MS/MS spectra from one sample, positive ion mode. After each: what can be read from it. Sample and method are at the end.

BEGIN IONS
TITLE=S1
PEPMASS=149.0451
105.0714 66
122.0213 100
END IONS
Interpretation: Ion formula probably C5H9O5+. A better scan would help confirm this. (p = 0.54). Elutes at 320 s.

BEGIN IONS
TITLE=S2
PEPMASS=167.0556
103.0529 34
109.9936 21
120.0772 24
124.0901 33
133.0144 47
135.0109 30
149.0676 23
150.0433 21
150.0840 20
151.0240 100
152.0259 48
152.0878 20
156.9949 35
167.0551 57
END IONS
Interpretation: Ion formula probably C5H11O6+. Another ion of the same compound would help confirm this. Much of the strong signal is not assigned to this ion. Elutes at 321 s.

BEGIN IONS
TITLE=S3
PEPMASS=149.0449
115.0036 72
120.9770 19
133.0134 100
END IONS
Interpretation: Ion formula probably C5H9O5+. A better scan would help confirm this. (p = 0.87). Elutes at 321 s.
Annotated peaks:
  115.0036 C4H3O4+
  133.0134 C4H5O5+

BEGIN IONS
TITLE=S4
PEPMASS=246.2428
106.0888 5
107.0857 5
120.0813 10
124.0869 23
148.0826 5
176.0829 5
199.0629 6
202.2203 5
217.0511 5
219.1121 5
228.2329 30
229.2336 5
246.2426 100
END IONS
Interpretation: C14H32NO2+; most likely C14H31NO2 as [M+H]+. No structure assigned. Elutes at 334 s.

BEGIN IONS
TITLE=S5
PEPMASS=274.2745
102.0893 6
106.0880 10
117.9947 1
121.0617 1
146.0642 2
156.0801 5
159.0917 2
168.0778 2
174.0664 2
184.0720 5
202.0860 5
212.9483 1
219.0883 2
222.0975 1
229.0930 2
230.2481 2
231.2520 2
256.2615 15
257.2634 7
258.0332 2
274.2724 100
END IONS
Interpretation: Ion formula C16H36NO2+; adduct and structure open. A better scan would help confirm this. Elutes at 366 s.

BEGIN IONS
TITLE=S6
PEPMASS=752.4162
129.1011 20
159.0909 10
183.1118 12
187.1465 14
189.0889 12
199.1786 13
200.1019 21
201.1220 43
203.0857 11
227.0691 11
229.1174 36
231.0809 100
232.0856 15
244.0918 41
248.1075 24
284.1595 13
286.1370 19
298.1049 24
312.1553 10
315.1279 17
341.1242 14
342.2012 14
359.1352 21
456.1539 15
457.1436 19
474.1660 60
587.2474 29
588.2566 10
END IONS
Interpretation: Small ions: 159.0909 C10H11N2+. Elutes at 425 s.

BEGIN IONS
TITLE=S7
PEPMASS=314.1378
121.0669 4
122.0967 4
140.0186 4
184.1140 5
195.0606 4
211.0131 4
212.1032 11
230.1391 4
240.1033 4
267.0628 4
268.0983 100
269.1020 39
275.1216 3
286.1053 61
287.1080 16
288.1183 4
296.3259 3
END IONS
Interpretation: Ion formula C18H20NO4+; adduct and structure open. A better scan would help confirm this. Elutes at 466 s.

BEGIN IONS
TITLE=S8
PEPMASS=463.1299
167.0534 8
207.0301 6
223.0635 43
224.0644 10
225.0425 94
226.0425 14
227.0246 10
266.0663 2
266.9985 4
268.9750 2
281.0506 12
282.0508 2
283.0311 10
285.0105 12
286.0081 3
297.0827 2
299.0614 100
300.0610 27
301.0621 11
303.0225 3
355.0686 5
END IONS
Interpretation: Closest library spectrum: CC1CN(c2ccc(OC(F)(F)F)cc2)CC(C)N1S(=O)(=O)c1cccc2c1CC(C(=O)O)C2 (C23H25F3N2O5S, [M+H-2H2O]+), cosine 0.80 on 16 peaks; too weak to name it. Elutes at 550 s.

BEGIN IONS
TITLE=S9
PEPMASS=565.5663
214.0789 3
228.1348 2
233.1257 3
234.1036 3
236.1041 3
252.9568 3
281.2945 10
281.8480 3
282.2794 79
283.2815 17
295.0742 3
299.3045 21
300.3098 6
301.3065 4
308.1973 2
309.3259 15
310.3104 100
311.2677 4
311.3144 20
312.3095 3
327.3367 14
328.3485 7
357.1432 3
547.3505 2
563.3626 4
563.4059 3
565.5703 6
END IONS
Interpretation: Likely N-[2-(hexadecanoylamino)ethyl]octadecanamide, CCCCCCCCCCCCCCCCCC(=O)NCCNC(=O)CCCCCCCCCCCCCCC or a close isomer (C36H72N2O2, [M+H]+). (p = 0.72). Elutes at 554 s.
Annotated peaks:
  281.2945 C18H37N2+
  282.2794 C18H36NO+
  299.3045 C18H39N2O+
  309.3259 C20H41N2+
  310.3104 C20H40NO+
  327.3367 C20H43N2O+
  565.5703 C36H73N2O2+ precursor
Structure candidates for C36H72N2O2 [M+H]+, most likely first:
  N-[2-(hexadecanoylamino)ethyl]octadecanamide, CCCCCCCCCCCCCCCCCC(=O)NCCNC(=O)CCCCCCCCCCCCCCC 72%
  other 28%

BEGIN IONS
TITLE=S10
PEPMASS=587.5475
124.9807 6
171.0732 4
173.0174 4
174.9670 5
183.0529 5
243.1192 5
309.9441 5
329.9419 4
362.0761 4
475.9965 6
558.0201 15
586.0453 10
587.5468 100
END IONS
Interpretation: Ion formula C36H72N2NaO2+; adduct and structure open. Another ion of the same compound would help confirm this. Elutes at 557 s.

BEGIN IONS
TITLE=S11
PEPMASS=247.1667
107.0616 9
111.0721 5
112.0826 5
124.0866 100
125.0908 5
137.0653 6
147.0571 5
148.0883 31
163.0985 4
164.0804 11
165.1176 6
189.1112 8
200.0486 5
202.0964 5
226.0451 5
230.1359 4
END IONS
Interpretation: Ion formula C12H19N6+; adduct and structure open. A better scan would help confirm this. (p = 0.97). Elutes at 561 s.
Annotated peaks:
  124.0866 C6H10N3+
  163.0985 C8H11N4+
  164.0804 C6H8N6+•

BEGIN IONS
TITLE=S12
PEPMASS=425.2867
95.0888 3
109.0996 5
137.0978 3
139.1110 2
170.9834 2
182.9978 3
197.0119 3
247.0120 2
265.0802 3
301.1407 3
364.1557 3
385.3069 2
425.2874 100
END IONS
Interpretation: [M+Na]+ of C22H42O6; a weak lead is Span 40, CCCCCCCCCCCCCCCC(=O)OCC(O)C1OCC(O)C1O or something close to it. Elutes at 573 s.

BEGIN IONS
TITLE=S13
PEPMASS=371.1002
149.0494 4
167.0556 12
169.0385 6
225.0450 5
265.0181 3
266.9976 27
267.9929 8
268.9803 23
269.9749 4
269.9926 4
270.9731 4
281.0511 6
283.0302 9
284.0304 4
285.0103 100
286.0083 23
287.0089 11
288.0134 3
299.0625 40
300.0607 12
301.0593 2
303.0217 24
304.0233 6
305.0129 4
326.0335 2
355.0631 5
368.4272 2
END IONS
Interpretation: Reads as siloxane background ion. (p = 0.95). Elutes at 579 s.

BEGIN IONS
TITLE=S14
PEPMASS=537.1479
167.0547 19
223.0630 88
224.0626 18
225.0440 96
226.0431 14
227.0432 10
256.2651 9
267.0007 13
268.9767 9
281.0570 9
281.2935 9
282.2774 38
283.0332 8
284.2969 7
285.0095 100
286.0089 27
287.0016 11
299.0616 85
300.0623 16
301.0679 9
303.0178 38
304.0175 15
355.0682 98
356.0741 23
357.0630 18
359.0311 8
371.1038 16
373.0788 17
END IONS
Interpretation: Reads as siloxane background ion. (p = 0.95). Elutes at 580 s.

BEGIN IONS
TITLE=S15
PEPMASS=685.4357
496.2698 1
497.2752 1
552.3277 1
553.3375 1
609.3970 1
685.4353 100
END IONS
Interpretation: Ion formula probably C42H63NaO4P+. Another ion of the same compound would help confirm this. Elutes at 587 s.

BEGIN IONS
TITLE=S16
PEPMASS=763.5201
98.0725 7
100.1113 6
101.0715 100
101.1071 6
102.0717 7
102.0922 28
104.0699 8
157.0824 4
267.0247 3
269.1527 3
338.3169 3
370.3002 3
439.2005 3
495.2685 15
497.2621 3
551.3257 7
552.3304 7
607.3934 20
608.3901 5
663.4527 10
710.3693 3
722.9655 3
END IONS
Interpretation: Small ions: 104.0699 C4H10NO2+, 102.0922 C5H12NO+, 101.1071 C5H13N2+, 101.0715 C4H9N2O+, 100.1113 C6H14N+. Elutes at 588 s.

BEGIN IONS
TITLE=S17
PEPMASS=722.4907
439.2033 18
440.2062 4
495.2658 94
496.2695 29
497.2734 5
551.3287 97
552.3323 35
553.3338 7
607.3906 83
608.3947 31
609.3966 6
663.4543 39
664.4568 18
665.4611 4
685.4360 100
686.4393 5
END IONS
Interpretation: Not annotated. Elutes at 591 s.

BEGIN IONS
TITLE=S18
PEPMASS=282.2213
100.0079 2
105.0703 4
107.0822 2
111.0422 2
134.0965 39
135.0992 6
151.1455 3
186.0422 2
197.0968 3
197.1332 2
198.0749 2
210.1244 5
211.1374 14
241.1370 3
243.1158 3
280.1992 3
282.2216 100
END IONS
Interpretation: C20H28N+; most likely C20H27N as [M+H]+. No structure assigned. A better scan would help confirm this. (p = 0.81). Elutes at 591 s.
Annotated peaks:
  105.0703 C8H9+
  134.0965 C9H12N+
  197.1332 C15H17+
  282.2216 C20H28N+ precursor
Structure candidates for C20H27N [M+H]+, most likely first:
  N-phenyl-4-(2,4,4-trimethylpentan-2-yl)aniline, CC(C)(C)CC(C)(C)c1ccc(Nc2ccccc2)cc1 17%
  DBDPA, CC(C)(C)c1ccc(Nc2ccc(C(C)(C)C)cc2)cc1 13%
  N-butan-2-yl-2,4,6-trimethyl-N-(4-methylphenyl)aniline, CCC(C)N(c1ccc(C)cc1)c1c(C)cc(C)cc1C 4%
  other 66%

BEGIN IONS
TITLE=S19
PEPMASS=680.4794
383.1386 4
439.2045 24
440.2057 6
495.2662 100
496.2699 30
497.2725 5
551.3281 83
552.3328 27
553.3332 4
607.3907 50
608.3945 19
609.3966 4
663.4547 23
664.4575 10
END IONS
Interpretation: Likely Tris(2,4-di-tert-butylphenyl)phosphate, CC(C)(C)c1ccc(OP(=O)(Oc2ccc(C(C)(C)C)cc2C(C)(C)C)Oc2ccc(C(C)(C)C)cc2C(C)(C)C)c(C(C)(C)C)c1 (C42H63O4P, [M+NH4]+). Class: Organic phosphoric acids and derivatives. (p = 0.80). Elutes at 592 s.
Annotated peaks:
  439.2045 C26H32O4P+
  495.2662 C30H40O4P+
  551.3281 C34H48O4P+
  607.3907 C38H56O4P+
  663.4547 C42H64O4P+
Structure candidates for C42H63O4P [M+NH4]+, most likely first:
  Tris(2,4-di-tert-butylphenyl)phosphate, CC(C)(C)c1ccc(OP(=O)(Oc2ccc(C(C)(C)C)cc2C(C)(C)C)Oc2ccc(C(C)(C)C)cc2C(C)(C)C)c(C(C)(C)C)c1 80%
  other 20%

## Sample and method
Mass spectrometer: maXis
Study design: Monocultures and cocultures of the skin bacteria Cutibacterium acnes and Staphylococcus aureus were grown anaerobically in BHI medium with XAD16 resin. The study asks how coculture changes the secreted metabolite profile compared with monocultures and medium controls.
Sample metadata: method: C18 reversed phase, maXis Q-TOF, ESI positive; run type: blank
Study: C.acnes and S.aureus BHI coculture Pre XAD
